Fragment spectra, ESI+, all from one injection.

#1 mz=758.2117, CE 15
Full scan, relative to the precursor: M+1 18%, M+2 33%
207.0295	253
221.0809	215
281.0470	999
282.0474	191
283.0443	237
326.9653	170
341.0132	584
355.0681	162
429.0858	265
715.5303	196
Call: Reads as siloxane background ion. A better scan would help confirm this. Retention 15.0 min.

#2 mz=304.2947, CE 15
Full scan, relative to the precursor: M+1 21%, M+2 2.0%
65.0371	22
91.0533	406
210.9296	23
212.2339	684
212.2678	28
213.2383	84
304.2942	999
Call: Ranked ion formulas (unconfirmed): C16H38N3O2+, score 0.18. Retention 15.0 min.

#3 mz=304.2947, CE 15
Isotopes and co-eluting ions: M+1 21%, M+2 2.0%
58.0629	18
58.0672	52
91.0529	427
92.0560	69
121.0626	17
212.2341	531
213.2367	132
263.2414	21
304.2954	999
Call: Ranked ion formulas (unconfirmed): C16H38N3O2+, score 0.29. Retention 15.0 min.

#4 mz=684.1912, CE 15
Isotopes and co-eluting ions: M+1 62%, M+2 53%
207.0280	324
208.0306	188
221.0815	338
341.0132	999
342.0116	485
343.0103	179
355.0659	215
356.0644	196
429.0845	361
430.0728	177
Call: Ranked ion formulas (unconfirmed): C33H34NO15+, score 0.17. Retention 15.0 min.

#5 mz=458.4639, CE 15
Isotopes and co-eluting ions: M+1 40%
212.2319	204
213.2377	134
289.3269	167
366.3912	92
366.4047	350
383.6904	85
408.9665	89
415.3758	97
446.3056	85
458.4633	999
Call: Not annotated. Retention 15.1 min.

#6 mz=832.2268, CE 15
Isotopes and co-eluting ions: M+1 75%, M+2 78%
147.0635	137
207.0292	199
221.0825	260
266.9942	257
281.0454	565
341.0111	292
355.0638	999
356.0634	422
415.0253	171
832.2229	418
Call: Reads as siloxane background ion. Retention 15.1 min.

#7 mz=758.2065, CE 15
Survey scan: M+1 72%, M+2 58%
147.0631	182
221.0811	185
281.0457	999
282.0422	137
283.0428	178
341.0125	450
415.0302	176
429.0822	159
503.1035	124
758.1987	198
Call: Ranked ion formulas (unconfirmed): C39H36NO15+, score 0.20. Retention 15.1 min.

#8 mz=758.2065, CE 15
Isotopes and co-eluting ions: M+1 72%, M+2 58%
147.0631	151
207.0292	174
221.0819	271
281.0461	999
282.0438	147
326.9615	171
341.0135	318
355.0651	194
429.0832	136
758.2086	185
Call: Ranked ion formulas (unconfirmed): C39H36NO15+, score 0.13. Retention 15.1 min.

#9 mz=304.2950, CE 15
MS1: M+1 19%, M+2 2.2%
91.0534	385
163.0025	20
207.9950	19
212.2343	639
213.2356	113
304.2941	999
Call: Ranked ion formulas (unconfirmed): C16H38N3O2+, score 0.24. Retention 15.2 min.

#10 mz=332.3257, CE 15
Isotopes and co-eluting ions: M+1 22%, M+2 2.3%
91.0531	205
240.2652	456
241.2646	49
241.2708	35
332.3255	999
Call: Neutral losses: C3H9NO2 to 241.2646. Ranked ion formulas (unconfirmed): C18H42N3O2+, score 0.11. Retention 15.2 min.

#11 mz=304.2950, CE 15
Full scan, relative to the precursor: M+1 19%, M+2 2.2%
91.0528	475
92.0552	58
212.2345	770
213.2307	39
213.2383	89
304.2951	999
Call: Ranked ion formulas (unconfirmed): C16H38N3O2+, score 0.34. Retention 15.2 min.

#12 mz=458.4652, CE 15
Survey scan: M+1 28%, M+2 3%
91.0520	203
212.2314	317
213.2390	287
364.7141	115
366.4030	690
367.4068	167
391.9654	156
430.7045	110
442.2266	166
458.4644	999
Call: Ion formula probably C32H60N+. A better scan would help confirm this. Some main peaks are unassigned, so the spectrum may be mixed. Retention 15.3 min.

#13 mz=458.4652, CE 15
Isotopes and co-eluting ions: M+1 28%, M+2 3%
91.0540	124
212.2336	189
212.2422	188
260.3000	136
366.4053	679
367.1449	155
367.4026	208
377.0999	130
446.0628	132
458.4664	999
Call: Ion formula probably C32H60N+. A better scan would help confirm this. Retention 15.3 min.

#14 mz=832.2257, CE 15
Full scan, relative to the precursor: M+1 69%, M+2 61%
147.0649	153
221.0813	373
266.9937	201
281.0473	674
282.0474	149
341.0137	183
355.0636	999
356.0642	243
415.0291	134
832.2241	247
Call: Reads as siloxane background ion. Retention 15.3 min.

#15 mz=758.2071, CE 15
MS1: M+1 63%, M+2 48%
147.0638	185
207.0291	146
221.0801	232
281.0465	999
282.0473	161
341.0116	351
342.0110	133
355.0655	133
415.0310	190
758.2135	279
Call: Ranked ion formulas (unconfirmed): C39H36NO15+, score 0.13; C32H40NO20+, score 0.11. Retention 15.3 min.

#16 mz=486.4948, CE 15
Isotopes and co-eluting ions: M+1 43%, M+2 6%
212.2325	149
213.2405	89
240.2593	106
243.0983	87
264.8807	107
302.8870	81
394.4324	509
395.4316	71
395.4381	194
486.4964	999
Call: Neutral losses: C3H9NO2 to 395.4316. Retention 15.3 min.

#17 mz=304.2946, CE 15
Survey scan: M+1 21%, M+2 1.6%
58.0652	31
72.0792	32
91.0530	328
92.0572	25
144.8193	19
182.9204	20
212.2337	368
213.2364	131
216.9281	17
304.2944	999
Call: Not annotated. Retention 15.4 min.

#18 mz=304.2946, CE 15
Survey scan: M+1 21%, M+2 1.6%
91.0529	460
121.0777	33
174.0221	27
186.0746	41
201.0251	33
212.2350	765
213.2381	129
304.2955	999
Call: Ranked ion formulas (unconfirmed): C16H38N3O2+, score 0.15. Retention 15.4 min.

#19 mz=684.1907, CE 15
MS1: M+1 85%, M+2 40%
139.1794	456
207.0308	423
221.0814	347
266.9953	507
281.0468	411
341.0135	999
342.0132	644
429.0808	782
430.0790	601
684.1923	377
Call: Reads as siloxane background ion. A better scan would help confirm this. Retention 15.4 min.

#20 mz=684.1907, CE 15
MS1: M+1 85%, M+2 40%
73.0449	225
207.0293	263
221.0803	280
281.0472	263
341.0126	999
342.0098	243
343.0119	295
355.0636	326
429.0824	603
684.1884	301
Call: Reads as siloxane background ion. A better scan would help confirm this. Retention 15.4 min.

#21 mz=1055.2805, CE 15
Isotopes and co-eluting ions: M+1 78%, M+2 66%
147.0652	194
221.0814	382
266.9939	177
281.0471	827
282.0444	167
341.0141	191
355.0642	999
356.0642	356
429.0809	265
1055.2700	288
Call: Reads as siloxane background ion. A better scan would help confirm this. Retention 15.5 min.

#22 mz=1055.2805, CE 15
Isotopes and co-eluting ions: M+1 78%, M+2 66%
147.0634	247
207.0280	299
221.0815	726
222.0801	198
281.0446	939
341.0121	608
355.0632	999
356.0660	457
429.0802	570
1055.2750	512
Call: Reads as siloxane background ion. Retention 15.5 min.

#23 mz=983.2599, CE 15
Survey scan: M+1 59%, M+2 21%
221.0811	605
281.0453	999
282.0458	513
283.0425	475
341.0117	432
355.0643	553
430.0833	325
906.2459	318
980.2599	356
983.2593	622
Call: Reads as siloxane background ion. A better scan would help confirm this. Retention 15.5 min.

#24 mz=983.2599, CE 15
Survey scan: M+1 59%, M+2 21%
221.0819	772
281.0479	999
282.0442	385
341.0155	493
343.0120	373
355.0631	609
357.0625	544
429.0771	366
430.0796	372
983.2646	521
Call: Reads as siloxane background ion. A better scan would help confirm this. Retention 15.5 min.

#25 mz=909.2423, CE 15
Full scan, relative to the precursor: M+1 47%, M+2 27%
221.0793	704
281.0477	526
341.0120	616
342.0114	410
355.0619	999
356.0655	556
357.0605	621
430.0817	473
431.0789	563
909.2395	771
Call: Reads as siloxane background ion. A better scan would help confirm this. Retention 15.5 min.

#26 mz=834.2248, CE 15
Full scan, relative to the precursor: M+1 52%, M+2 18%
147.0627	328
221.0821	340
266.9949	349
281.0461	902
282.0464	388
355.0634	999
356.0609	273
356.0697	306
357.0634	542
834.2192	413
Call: Reads as siloxane background ion. Retention 15.6 min.

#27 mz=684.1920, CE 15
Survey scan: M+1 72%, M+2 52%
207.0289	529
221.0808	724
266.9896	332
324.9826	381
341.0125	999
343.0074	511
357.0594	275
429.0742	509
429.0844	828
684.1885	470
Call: Ranked ion formulas (unconfirmed): C33H34NO15+, score 0.29. Retention 15.6 min.

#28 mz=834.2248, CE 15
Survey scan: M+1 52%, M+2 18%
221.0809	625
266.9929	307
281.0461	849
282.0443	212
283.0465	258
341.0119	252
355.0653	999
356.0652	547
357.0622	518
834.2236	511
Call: Reads as siloxane background ion. Retention 15.6 min.

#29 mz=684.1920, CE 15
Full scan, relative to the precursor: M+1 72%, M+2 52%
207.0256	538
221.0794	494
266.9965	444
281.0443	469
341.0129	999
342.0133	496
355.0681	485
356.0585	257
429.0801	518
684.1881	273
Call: Reads as siloxane background ion. A better scan would help confirm this. Retention 15.6 min.

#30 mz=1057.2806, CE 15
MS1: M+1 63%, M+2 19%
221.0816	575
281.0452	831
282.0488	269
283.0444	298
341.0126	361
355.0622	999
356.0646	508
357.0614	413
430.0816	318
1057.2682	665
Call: Reads as siloxane background ion. A better scan would help confirm this. Retention 15.6 min.

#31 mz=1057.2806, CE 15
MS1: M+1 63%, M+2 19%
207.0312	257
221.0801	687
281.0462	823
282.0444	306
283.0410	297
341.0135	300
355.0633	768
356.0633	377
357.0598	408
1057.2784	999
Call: Reads as siloxane background ion. A better scan would help confirm this. Retention 15.6 min.

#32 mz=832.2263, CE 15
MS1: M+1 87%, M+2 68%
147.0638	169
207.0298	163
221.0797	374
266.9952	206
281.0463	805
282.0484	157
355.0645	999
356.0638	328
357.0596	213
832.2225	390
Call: Reads as siloxane background ion. Retention 15.7 min.

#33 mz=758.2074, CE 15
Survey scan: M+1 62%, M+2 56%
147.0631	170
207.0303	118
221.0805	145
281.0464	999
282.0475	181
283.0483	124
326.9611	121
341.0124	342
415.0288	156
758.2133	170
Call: Ranked ion formulas (unconfirmed): C39H36NO15+, score 0.13; C32H40NO20+, score 0.09. Retention 15.7 min.

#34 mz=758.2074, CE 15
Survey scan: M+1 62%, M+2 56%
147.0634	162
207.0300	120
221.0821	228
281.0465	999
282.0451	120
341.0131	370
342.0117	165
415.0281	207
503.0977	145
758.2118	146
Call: Ranked ion formulas (unconfirmed): C39H36NO15+, score 0.11. Retention 15.7 min.

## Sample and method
Instrument: Waters SYNAPT G2-S
